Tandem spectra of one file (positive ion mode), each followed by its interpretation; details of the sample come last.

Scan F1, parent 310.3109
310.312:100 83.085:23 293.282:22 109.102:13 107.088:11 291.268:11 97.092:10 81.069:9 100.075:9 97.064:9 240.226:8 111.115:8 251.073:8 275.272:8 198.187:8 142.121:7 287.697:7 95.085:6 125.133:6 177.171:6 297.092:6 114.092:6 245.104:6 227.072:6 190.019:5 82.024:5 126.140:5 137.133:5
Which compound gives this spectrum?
Tentatively the lipid FA 20:1 amide (C20H39NO, [M+H]+). Retention 621 s.

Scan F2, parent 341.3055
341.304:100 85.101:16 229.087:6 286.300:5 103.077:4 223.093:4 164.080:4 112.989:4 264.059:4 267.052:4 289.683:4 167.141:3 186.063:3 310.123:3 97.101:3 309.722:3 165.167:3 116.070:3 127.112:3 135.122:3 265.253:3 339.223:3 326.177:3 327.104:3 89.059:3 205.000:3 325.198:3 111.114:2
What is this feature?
Best ion formula, uncertain: C21H41O3+. Retention 615 s.

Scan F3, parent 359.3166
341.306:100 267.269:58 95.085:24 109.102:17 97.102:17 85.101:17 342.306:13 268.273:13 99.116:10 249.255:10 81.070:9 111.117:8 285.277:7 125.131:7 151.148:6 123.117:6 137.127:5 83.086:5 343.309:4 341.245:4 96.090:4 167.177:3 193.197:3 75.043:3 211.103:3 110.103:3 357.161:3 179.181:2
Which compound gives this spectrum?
Main product ions: 341.306 C21H41O3+, 109.102 C8H13+, 95.085 C7H11+. Likely the lipid MG 18:0 (C21H42O4, [M+H]+). Confidence 0.76. Retention 616 s.

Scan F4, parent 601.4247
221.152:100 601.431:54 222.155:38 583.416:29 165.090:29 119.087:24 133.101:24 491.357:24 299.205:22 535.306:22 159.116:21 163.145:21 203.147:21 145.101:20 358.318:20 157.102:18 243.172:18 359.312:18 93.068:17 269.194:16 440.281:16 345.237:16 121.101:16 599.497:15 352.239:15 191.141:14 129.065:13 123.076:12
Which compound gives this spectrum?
Low-mass fragments fit 145.101 C11H13+, 133.101 C10H13+, 121.101 C9H13+. Retention 633 s.

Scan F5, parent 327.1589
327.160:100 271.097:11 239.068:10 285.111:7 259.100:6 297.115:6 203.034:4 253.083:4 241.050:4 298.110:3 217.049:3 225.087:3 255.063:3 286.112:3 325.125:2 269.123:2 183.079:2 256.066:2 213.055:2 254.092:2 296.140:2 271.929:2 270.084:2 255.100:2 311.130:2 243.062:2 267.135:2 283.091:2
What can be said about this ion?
Likely formula C20H22O4 ([M+H]+, ion C20H23O4+). Retention 631 s.

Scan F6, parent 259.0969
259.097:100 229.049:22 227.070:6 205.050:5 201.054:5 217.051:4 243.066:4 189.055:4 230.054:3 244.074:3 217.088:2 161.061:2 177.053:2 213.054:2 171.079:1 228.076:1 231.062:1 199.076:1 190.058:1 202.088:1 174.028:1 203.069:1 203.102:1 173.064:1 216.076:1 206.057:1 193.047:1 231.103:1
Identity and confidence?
Main product ions: 229.049 C13H9O4+, 227.070 C14H11O3+, 205.050 C11H9O4+. Likely formula C15H14O4 ([M+H]+, ion C15H15O4+). Class: Coumarins and derivatives. Confidence 0.90. Retention 632 s.
Possible structures for C15H14O4 [M+H]+ (probability): Xanthoxyletin, COc1c2c(cc3oc(=O)ccc13)OC(C)(C)C=C2 0.24; 5-Methoxyseselin, COc1cc2c(c3oc(=O)ccc13)C=CC(C)(C)O2 0.07; none of these 0.69

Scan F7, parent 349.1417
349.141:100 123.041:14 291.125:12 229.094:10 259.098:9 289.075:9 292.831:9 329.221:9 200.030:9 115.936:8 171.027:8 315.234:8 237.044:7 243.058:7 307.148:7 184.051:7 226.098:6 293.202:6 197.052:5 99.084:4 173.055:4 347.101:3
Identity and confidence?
Best ion formula, uncertain: C20H22NaO4+. This scan alone may not settle the call. Retention 631 s.

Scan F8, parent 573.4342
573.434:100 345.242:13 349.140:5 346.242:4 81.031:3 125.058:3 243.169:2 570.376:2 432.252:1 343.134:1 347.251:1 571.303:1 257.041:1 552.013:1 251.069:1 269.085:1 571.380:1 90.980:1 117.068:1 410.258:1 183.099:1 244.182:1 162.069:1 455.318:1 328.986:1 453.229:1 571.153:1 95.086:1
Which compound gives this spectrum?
Best ion formula, uncertain: C30H62NaO8+. This ion alone may not settle the call. Retention 628 s.

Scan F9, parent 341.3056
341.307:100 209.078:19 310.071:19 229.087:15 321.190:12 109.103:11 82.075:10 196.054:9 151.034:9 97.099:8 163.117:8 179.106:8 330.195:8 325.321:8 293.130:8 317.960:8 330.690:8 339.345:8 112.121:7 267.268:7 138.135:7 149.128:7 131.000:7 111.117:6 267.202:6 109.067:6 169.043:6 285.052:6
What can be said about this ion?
Low-mass fragments fit 111.117 C8H15+. Retention 617 s.

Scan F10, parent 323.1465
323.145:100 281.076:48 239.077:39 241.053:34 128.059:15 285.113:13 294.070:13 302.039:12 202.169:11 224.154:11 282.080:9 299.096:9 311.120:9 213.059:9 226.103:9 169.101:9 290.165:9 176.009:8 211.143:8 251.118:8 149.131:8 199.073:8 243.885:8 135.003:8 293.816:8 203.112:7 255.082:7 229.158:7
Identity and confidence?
Low-mass fragments fit 169.101 C13H13+. Retention 630 s.

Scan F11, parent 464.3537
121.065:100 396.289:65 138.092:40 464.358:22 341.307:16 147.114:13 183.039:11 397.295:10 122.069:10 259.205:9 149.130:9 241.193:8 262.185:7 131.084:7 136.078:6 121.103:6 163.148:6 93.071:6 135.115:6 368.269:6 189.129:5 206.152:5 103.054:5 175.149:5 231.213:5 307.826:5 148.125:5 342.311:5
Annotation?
Best ion formula, uncertain: C31H46NO2+. This scan alone may not settle the call. Confidence 0.73. Retention 621 s.

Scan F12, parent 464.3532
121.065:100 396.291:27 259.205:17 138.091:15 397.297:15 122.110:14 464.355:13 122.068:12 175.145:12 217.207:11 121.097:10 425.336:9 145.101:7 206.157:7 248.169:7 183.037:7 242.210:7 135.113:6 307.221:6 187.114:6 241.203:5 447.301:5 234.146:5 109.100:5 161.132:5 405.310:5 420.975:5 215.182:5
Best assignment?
Best ion formula, uncertain: C31H46NO2+. This scan alone may not settle the call. Confidence 0.73. Retention 628 s.

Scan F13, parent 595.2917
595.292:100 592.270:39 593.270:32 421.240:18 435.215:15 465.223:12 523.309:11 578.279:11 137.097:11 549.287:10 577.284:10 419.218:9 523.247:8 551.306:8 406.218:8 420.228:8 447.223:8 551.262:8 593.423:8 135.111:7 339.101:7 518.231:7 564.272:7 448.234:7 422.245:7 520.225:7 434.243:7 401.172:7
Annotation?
Peaks explained: 549.287 C34H37N4O3+, 137.097 C9H13O+. Best ion formula, uncertain: C35H39N4O5+. Retention 630 s.

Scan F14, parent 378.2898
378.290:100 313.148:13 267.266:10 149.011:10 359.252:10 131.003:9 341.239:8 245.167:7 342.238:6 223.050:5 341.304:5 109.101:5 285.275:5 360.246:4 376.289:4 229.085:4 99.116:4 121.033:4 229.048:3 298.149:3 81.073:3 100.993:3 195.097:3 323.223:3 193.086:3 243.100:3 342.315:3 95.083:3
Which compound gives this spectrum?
Low-mass fragments fit 109.101 C8H13+, 99.116 C7H15+. Retention 616 s.

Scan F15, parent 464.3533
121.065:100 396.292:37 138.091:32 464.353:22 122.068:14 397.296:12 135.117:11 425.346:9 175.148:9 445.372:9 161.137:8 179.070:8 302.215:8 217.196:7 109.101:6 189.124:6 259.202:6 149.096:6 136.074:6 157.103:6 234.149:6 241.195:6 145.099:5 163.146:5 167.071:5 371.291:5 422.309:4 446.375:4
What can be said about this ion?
Best ion formula, uncertain: C31H46NO2+. This scan alone may not settle the call. Confidence 0.73. Retention 626 s.

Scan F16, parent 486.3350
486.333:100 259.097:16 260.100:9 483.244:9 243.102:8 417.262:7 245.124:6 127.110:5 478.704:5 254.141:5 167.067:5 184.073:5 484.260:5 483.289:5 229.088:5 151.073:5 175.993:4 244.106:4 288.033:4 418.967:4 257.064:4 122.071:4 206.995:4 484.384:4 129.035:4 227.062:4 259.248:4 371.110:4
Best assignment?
Low-mass fragments fit 122.071 C6H8N3+. Retention 627 s.

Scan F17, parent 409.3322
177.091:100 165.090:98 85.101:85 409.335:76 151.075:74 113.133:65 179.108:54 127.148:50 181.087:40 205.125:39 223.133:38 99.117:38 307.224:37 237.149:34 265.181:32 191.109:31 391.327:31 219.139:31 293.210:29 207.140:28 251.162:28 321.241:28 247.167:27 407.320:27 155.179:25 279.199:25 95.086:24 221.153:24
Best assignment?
Ranked ion formulas (unconfirmed): C25H45O4+ 0.66. If right, neutral C25H44O4, [M+H]+. Assuming C25H45O4+: assigned ions: 177.091 C11H13O2+, 165.090 C10H13O2+, 151.075 C9H11O2+, 85.101 C6H13+. Retention 626 s.

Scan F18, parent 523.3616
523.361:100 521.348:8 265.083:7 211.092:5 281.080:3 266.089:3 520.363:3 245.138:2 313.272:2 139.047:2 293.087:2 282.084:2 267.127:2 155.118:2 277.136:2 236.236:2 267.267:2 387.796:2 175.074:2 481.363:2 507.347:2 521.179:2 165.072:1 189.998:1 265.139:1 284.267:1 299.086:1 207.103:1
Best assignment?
Low-mass fragments fit 155.118 C8H15N2O+. Retention 617 s.

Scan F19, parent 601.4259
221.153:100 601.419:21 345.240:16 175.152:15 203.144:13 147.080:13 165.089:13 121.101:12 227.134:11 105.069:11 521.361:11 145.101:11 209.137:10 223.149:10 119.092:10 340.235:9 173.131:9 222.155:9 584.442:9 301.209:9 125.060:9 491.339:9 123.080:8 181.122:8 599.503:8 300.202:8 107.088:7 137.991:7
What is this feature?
Composition C40H57O4+; not identified further. This scan alone may not settle the call. Confidence 0.96. Retention 622 s.

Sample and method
Organism: Citrus sinensis
Mass spectrometer: maXis 4G
Study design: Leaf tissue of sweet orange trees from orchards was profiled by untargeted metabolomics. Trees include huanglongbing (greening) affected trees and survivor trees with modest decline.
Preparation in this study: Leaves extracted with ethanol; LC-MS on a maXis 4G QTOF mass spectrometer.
Material: leaf
Method: maXis 4G LC-MS
Extract: ethanol
Study: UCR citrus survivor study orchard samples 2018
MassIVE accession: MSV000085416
